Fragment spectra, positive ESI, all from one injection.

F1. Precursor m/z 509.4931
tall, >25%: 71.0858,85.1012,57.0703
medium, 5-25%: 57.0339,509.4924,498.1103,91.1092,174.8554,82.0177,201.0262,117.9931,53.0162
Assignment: Tentative composition C33H65O3+.
Annotated peaks: 509.4924 = C33H65O3+ precursor; 85.1012 = C6H13+; 71.0858 = C5H11+; 57.0703 = C4H9+; 57.0339 = C3H5O+

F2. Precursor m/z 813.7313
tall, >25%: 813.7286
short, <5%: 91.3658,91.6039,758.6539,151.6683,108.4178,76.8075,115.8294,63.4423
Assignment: Ion formula C51H98NaO5+; adduct and structure open. This ion alone may not settle the call.

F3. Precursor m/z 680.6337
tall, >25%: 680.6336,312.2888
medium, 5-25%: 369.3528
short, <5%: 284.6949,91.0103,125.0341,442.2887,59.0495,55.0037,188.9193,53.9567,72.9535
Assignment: Ranked ion formulas (unconfirmed): C46H82NO2+ (46% of fragment height). Under C46H82NO2+: fragment formulas: 369.3528 C27H45+, 312.2888 C19H38NO2+, 59.0495 C3H7O+.

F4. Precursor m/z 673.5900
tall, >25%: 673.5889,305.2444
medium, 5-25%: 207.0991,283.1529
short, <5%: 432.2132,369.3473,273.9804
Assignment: A weak lead: CE 18:1, C45H78O2, [M+Na]+.
Annotated peaks: 673.5889 = C45H78NaO2+ precursor; 305.2444 = C18H34NaO2+

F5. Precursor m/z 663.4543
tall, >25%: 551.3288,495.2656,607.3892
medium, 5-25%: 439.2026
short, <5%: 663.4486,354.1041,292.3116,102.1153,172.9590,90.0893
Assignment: Likely Tris(2,4-di-tert-butylphenyl)phosphate, CC(C)(C)c1ccc(OP(=O)(Oc2ccc(C(C)(C)C)cc2C(C)(C)C)Oc2ccc(C(C)(C)C)cc2C(C)(C)C)c(C(C)(C)C)c1 (C42H63O4P, [M+H]+).
Candidates for C42H63O4P [M+H]+, with the chance of each: Tris(2,4-di-tert-butylphenyl)phosphate, CC(C)(C)c1ccc(OP(=O)(Oc2ccc(C(C)(C)C)cc2C(C)(C)C)Oc2ccc(C(C)(C)C)cc2C(C)(C)C)c(C(C)(C)C)c1: 80%; tris(3,5-ditert-butylphenyl) phosphate, CC(C)(C)c1cc(OP(=O)(Oc2cc(C(C)(C)C)cc(C(C)(C)C)c2)Oc2cc(C(C)(C)C)cc(C(C)(C)C)c2)cc(C(C)(C)C)c1: 4%; not listed: 16%
Annotated peaks: 663.4486 = C42H64O4P+ precursor; 607.3892 = C38H56O4P+ loss of C4H8; 551.3288 = C34H48O4P+; 495.2656 = C30H40O4P+; 439.2026 = C26H32O4P+

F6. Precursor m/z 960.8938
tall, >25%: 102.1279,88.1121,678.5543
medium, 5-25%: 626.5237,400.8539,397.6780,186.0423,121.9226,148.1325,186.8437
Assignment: By mass alone: 148.1325 C7H18NO2+, 102.1279 C6H16N+, 88.1121 C5H14N+.

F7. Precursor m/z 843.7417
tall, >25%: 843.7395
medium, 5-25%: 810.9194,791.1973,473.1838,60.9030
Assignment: Ion formula C52H100NaO6+; adduct and structure open. This ion alone may not settle the call.

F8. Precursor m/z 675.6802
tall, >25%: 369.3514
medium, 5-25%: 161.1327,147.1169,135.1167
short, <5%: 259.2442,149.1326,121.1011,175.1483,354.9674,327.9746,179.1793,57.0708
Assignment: Ranked ion formulas (unconfirmed): C49H87+ (79% of fragment height); C44H87N2O2+ (79% of fragment height). The first would be C49H86 as [M+H]+. Under C49H87+: main product ions: 369.3514 C27H45+, 161.1327 C12H17+, 149.1326 C11H17+, 147.1169 C11H15+, 135.1167 C10H15+, 121.1011 C9H13+.

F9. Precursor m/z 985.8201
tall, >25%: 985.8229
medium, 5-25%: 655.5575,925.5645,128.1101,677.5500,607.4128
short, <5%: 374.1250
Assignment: Ion formula C63H110NaO6+; adduct and structure open. This ion alone may not settle the call.

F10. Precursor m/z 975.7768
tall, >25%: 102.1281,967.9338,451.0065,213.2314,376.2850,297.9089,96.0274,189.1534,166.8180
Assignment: Ion formula C61H108KO6+; adduct and structure open. This ion alone may not settle the call. Much of the strong signal is not assigned to this ion.

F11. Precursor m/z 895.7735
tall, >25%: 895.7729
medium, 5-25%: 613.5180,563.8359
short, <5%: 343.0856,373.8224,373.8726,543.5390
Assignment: Ion formula C56H104NaO6+; adduct and structure open. This ion alone may not settle the call.

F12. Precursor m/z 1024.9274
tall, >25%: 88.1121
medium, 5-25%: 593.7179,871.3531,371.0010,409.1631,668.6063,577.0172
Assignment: Tentative composition C66H122NO6+.

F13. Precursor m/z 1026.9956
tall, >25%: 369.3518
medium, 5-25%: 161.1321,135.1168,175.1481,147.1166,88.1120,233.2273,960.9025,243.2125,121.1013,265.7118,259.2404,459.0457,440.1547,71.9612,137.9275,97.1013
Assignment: By mass alone: 161.1321 C12H17+, 147.1166 C11H15+, 135.1168 C10H15+, 121.1013 C9H13+, 97.1013 C7H13+, 88.1120 C5H14N+.

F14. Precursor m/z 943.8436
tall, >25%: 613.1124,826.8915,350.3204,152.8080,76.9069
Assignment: Ion formula C59H111N2O6+; adduct and structure open. This ion alone may not settle the call. Much of the strong signal is not assigned to this ion.

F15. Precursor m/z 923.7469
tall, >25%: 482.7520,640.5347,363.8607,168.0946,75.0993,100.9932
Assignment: Ion formula C57H104KO6+; adduct and structure open. This ion alone may not settle the call. Much of the strong signal is not assigned to this ion.

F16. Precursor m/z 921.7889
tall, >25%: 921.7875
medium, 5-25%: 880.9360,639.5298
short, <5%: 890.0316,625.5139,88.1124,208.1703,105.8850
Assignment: Ion formula C58H106NaO6+; adduct and structure open. This ion alone may not settle the call.

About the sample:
Organism: Homo sapiens
Mass spectrometer: Thermo Q Exactive Orbitrap
Method: positive polarity, reversed-phase C18
Material: LNCaP AI cells
Extract: butanol-methanol (1:1)
Strain: LNCaP AI
Sample: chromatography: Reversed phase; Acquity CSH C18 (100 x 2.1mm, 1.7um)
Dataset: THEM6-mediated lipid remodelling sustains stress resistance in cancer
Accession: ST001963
